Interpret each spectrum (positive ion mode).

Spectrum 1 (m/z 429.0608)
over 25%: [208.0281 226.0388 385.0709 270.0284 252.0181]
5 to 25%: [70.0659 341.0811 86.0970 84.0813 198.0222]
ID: Mass differences fit CO2 to 385.0709. Low-mass fragments fit 86.0970 C5H12N+, 84.0813 C5H10N+. Retention time: 2.0 min.

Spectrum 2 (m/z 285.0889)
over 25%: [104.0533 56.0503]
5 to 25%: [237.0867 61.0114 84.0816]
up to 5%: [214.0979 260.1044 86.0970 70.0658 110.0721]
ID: [M+H]+ of C12H16N2O4S; best candidate, uncertain: CSCCC(N)C(=O)Nc1ccc(O)c(C(=O)O)c1. (p = 0.53). Retention time: 2.0 min.
Structure candidates for C12H16N2O4S [M+H]+, most likely first: CSCCC(N)C(=O)Nc1ccc(O)c(C(=O)O)c1 0.53 | something else 0.47
Peak assignments: 237.0867 = C11H13N2O4+ loss of CH4S | 104.0533 = C4H10NS+ | 86.0970 = C5H12N+ | 84.0816 = C5H10N+ | 61.0114 = C2H5S+ | 56.0503 = C3H6N+

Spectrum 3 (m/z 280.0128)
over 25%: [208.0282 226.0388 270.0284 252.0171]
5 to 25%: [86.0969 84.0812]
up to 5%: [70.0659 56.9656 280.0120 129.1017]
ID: No annotation. Retention time: 1.8 min.

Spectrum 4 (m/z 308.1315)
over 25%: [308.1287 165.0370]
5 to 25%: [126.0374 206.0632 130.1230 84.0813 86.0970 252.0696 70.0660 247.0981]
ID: Mass differences fit C4H8 to 252.0696. Formula candidates: C16H22NO3S+, score 0.55. The first would be C16H21NO3S as [M+H]+. Under C16H22NO3S+: fragment formulas: 252.0696 C12H14NO3S+, 206.0632 C11H12NOS+, 165.0370 C9H9OS+, 130.1230 C7H16NO+, 126.0374 C6H8NS+, 86.0970 C5H12N+, 84.0813 C5H10N+, 70.0660 C4H8N+. Retention time: 2.1 min.

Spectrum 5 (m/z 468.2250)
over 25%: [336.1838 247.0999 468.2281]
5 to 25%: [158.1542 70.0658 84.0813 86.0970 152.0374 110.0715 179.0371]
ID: Mass differences fit C5H8O4 to 336.1838. Low-mass fragments fit 158.1542 C9H20NO+, 110.0715 C5H8N3+, 86.0970 C5H12N+, 84.0813 C5H10N+, 70.0658 C4H8N+. Retention time: 2.1 min.

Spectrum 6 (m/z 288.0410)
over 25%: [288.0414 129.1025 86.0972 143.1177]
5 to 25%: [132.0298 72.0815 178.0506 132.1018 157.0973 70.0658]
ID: The ion is C11H11N3NaO3S+. This ion alone may not settle the call. Retention time: 1.8 min.

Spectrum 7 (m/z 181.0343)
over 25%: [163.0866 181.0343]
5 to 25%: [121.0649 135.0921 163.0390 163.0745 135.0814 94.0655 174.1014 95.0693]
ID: Unassigned. Retention time: 2.1 min.

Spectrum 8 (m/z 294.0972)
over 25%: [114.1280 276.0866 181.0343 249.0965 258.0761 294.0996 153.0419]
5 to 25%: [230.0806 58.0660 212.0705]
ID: Likely formula C14H15NO6 ([M+H]+, ion C14H16NO6+). Retention time: 1.7 min.

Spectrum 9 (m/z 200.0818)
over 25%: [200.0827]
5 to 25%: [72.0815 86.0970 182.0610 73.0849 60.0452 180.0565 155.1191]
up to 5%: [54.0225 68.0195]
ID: Unknown. Retention time: 1.6 min.

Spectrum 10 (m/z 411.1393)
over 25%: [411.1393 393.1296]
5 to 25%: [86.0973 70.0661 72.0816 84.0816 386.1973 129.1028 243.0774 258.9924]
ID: Mass differences fit H2O to 393.1296. Formula candidates: C18H23N2O9+, score 0.72. The first would be C18H22N2O9 as [M+H]+. Under C18H23N2O9+: assigned ions: 393.1296 C18H21N2O8+, 243.0774 C13H11N2O3+, 129.1028 C6H13N2O+, 86.0973 C5H12N+, 84.0816 C5H10N+, 72.0816 C4H10N+, 70.0661 C4H8N+. Retention time: 2.0 min.

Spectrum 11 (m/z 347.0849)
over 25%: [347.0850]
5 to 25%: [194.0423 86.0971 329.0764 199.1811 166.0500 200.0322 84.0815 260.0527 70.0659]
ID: Tentative composition C14H16N2NaO7+. This ion alone may not settle the call. (p = 0.62). Retention time: 1.9 min.
Peak assignments: 347.0850 = C14H16N2NaO7+ precursor | 260.0527 = C11H11NNaO5+ loss of C3H5NO2 | 200.0322 = C9H7NNaO3+ | 194.0423 = C7H9NNaO4+ | 166.0500 = C8H8NO3+ | 86.0971 = C5H12N+ | 84.0815 = C5H10N+ | 70.0659 = C4H8N+

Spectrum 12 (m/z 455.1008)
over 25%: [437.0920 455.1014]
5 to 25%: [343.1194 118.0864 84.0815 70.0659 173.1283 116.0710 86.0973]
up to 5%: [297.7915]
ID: Mass differences fit H2O to 437.0920. Low-mass fragments fit 118.0864 C5H12NO2+, 116.0710 C5H10NO2+, 84.0815 C5H10N+. Formula candidates: C23H20ClN2O6+, score 0.12. Retention time: 2.0 min.

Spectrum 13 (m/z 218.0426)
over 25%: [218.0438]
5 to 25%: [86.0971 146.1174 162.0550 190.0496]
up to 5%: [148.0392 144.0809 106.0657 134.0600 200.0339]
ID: The ion is C9H9NNaO4+. This ion alone may not settle the call. Retention time: 1.9 min.

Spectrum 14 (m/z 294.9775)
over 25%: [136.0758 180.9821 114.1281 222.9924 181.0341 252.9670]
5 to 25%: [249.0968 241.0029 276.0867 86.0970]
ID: Reads as iron adduct ion (FeC10H9NO6+). (p = 0.75). Retention time: 1.9 min.

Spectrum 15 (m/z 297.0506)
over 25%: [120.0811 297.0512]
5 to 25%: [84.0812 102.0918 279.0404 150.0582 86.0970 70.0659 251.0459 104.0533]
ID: Tentative composition C15H9N2O5+. This ion alone may not settle the call. Some main peaks are unassigned, so the spectrum may be mixed. Retention time: 2.1 min.

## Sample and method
Sample origin: Homo sapiens
MS platform: Q Exactive
This injection: material: feces; treatment: anti-inflammatory diet; time: visit T3; clinical group: rheumatoid arthritis; method: C18 reverse phase, ESI positive, Q Exactive; extract: methanol-water (1:1)
Study: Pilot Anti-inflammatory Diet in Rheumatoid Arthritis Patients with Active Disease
Tags: rheumatoid arthritis, diet
Repository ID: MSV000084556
